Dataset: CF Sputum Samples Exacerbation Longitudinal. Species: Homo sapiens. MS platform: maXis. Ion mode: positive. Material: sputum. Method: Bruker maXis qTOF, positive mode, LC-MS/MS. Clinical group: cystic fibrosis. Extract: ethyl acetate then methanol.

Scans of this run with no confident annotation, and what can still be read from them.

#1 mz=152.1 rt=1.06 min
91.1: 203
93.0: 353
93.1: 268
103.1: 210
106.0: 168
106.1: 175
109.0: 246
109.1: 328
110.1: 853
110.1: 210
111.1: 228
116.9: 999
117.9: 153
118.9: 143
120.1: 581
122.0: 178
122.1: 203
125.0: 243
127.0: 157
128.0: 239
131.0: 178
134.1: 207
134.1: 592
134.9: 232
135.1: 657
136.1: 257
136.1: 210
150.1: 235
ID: Best ion formula, uncertain: C8H10NO2+.

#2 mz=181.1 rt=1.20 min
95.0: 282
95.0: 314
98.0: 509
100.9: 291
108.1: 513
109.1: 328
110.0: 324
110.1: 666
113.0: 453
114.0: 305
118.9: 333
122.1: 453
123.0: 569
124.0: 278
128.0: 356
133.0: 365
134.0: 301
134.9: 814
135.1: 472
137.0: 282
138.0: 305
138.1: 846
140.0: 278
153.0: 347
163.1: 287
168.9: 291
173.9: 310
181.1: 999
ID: Best ion formula, uncertain: C7H9N4O2+.

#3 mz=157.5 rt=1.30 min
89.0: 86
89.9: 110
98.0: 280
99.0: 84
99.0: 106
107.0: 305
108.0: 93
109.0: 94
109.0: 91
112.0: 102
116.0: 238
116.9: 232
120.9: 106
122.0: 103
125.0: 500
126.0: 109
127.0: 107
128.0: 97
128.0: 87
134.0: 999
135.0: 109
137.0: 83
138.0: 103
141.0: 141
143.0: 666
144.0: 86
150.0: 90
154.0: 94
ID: Reads as inorganic or metal-containing ion. (p = 0.65)

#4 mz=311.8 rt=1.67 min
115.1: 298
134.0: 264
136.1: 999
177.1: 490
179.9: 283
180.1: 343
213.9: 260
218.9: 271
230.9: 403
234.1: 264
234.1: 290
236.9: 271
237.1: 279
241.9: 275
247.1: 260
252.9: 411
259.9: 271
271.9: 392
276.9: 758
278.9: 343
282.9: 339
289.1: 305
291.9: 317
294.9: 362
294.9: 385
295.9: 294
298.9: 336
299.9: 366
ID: Reads as inorganic or metal-containing ion. (p = 0.65)

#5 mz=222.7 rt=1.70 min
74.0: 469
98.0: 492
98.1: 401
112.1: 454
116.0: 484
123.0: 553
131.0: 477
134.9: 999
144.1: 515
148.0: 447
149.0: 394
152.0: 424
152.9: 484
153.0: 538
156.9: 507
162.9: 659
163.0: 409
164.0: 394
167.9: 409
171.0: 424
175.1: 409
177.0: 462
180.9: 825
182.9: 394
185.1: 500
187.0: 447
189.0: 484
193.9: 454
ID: Reads as inorganic or metal-containing ion. (p = 0.65)

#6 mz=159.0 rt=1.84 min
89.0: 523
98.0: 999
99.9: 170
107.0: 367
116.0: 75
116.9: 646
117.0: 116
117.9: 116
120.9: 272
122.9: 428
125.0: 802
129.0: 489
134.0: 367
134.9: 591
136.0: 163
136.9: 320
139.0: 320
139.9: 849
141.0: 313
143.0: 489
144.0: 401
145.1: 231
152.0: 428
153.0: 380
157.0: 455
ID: Reads as inorganic or metal-containing ion. (p = 0.65)

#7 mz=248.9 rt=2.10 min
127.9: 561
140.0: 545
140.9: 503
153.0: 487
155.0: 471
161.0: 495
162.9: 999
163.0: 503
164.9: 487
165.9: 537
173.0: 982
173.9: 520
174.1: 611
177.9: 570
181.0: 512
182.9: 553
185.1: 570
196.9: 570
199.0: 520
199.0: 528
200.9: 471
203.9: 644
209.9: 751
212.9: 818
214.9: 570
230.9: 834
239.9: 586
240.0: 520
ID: Reads as inorganic or metal-containing ion. (p = 0.65)

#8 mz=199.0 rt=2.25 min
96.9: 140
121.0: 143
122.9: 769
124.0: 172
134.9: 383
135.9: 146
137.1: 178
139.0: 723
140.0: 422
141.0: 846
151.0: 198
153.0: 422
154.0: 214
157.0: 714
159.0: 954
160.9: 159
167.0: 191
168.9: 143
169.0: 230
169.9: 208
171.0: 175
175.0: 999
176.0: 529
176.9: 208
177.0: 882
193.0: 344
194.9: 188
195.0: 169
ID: Reads as inorganic or metal-containing ion. (p = 0.80)

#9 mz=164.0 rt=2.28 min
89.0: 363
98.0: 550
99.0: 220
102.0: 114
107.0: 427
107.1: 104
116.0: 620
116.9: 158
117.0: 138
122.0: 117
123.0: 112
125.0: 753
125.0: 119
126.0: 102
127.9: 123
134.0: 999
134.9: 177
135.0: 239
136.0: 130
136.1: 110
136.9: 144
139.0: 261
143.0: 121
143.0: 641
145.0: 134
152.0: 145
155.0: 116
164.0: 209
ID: Reads as inorganic or metal-containing ion. (p = 0.80)

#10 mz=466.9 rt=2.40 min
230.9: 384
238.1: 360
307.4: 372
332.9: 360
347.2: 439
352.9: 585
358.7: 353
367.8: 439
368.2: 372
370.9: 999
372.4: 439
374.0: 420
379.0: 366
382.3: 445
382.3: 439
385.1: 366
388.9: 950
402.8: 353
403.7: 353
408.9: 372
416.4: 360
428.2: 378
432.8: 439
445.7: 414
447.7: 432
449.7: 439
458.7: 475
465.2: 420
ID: Reads as inorganic or metal-containing ion. (p = 0.65)

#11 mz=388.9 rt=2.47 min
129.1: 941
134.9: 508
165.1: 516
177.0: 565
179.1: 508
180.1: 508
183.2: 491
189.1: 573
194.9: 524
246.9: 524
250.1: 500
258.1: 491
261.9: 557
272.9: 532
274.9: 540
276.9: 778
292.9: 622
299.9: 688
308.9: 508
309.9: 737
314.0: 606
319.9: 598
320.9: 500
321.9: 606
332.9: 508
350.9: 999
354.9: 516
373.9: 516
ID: Reads as inorganic or metal-containing ion. (p = 0.65)

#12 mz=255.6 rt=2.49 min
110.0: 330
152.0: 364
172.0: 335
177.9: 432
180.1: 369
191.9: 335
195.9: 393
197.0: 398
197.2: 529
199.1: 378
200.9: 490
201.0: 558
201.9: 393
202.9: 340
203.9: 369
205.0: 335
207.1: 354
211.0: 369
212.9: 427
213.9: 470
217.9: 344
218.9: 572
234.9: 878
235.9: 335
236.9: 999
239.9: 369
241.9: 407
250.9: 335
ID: Reads as inorganic or metal-containing ion. (p = 0.65)

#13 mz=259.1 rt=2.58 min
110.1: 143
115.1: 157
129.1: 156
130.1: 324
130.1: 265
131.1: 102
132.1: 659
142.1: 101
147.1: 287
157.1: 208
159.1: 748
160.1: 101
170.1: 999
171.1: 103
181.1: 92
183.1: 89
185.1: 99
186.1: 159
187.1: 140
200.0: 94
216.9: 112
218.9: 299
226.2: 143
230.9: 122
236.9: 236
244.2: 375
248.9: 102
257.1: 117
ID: Best ion formula, uncertain: C15H19N2O2+.

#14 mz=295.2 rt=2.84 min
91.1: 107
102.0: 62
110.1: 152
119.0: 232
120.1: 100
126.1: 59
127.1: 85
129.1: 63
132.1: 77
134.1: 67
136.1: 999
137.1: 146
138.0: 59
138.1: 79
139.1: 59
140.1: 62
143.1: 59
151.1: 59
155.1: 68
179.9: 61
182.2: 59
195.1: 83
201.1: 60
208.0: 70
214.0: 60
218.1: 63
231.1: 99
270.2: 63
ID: Best ion formula, uncertain: C15H23N2O4+. (p = 0.62)

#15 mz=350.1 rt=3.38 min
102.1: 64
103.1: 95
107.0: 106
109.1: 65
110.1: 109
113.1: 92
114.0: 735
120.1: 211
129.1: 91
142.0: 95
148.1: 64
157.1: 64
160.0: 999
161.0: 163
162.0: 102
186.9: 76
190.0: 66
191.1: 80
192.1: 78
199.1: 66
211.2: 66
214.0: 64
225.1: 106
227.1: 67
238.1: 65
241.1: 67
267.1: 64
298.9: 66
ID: Tentatively Ampicillin, CC1(C)SC2C(NC(=O)C(N)c3ccccc3)C(=O)N2C1C(=O)O or a related isomer (C16H19N3O4S, [M+H]+). (p = 0.58).
Possible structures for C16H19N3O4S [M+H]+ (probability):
Ampicillin, CC1(C)SC2C(NC(=O)C(N)c3ccccc3)C(=O)N2C1C(=O)O 0.58
something else 0.42

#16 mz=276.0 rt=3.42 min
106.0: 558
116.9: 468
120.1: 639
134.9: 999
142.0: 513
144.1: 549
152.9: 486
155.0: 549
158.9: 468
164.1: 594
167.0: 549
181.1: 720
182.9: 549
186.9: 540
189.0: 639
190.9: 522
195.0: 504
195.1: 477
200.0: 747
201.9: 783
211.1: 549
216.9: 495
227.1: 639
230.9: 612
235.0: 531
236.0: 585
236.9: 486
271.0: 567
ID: Best ion formula, uncertain: C10H11N3NaO3S+. This ion alone may not settle the call.

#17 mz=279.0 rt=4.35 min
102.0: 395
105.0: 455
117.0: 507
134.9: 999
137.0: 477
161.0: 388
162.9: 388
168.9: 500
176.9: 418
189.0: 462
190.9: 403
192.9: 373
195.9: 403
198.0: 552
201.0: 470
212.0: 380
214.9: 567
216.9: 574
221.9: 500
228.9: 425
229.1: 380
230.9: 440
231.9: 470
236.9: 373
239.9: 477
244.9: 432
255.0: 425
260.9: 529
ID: Reads as inorganic or metal-containing ion. (p = 0.65)

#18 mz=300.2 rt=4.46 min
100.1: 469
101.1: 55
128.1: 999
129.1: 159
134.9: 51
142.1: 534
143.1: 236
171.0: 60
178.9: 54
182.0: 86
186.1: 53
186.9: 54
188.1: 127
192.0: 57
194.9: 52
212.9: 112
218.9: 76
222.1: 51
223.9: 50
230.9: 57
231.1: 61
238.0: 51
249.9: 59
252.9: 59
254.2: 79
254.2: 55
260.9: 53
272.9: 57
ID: Best ion formula, uncertain: C16H30NO4+.

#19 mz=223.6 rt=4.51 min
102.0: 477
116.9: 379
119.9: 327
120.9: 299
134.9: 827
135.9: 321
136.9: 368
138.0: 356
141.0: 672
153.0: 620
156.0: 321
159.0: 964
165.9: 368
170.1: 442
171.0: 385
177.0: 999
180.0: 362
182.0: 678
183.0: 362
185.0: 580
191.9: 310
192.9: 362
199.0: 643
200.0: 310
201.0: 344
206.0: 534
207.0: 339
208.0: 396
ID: Reads as inorganic or metal-containing ion. (p = 0.65)
